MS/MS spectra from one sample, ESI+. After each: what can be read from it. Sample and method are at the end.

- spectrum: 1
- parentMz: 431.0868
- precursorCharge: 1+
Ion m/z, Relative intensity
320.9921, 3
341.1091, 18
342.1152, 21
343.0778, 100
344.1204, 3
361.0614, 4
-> Ranked ion formulas (unconfirmed): C15H19N4O9S+, score 0.36. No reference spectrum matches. Eluted at 49.6 min.

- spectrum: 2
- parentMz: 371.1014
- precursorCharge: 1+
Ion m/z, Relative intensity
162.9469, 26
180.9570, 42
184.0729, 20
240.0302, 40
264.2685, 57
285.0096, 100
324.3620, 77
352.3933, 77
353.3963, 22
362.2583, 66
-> No formula scored well. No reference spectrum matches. Eluted at 51.2 min.

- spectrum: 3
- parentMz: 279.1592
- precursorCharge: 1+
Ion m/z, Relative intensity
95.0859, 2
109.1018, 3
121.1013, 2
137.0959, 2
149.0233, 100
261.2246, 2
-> [M+H]+ of C16H22O4; a weak lead is Dibutyl phthalate, CCCCOC(=O)c1ccccc1C(=O)OCCCC or something close to it. (p = 0.51). Eluted at 51.8 min.
Structure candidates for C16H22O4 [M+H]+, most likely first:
Dibutyl phthalate, CCCCOC(=O)c1ccccc1C(=O)OCCCC, p=0.51
Diisobutyl phthalate, CC(C)COC(=O)c1ccccc1C(=O)OCC(C)C, p=0.07
MEHP, CCCCC(CC)COC(=O)c1ccccc1C(=O)O, p=0.05
not listed, p=0.37
Annotated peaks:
149.0233: C8H5O3+ loss of C8H18O

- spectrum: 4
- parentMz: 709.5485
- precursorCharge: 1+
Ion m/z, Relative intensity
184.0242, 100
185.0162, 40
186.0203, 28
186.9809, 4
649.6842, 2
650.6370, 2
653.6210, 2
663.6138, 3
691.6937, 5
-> Ranked ion formulas (unconfirmed): C37H78N2O8P+, score 0.10. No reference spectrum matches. Eluted at 51.9 min.

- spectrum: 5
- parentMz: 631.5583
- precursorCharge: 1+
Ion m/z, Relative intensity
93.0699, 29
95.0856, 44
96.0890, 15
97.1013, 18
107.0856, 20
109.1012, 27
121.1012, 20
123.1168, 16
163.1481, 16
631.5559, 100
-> Low-mass fragments fit 163.1481 C12H19+, 123.1168 C9H15+, 121.1012 C9H13+, 109.1012 C8H13+, 107.0856 C8H11+, 97.1013 C7H13+, 95.0856 C7H11+, 93.0699 C7H9+. Ranked ion formulas (unconfirmed): C41H76O2P+, score 0.79. Top candidate: [M+H]+ of C41H75O2P. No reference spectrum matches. Eluted at 51.9 min.

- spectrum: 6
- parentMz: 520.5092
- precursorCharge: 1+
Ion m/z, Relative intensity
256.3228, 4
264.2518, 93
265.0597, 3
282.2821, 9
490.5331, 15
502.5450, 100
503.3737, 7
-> Ion formula C34H66NO2+; adduct and structure open. A better scan would help confirm this. Some main peaks are unassigned, so the spectrum may be mixed. Eluted at 52.6 min.

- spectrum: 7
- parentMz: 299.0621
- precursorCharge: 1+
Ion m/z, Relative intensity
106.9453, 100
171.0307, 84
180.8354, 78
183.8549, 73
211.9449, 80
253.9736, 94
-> [M+H]+ of C12H15N2O3PS; best candidate, uncertain: Quinalphos, CCOP(=S)(OCC)Oc1cnc2ccccc2n1. Eluted at 55.1 min.

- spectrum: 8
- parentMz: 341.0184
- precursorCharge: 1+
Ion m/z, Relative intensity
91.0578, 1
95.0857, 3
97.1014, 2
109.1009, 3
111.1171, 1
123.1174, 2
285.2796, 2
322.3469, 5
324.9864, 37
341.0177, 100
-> Low-mass fragments fit 109.1009 C8H13+, 95.0857 C7H11+. Ranked ion formulas (unconfirmed): C10H15O9P2+, score 0.35. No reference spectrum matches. Eluted at 55.1 min.

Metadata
Sample origin: Homo sapiens
Acquired on: LTQ Orbitrap Velos
Treatment: mock infection (control)
Method: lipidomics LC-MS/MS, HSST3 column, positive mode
Time: 12 h
Material: primary lung fibroblasts
Dataset: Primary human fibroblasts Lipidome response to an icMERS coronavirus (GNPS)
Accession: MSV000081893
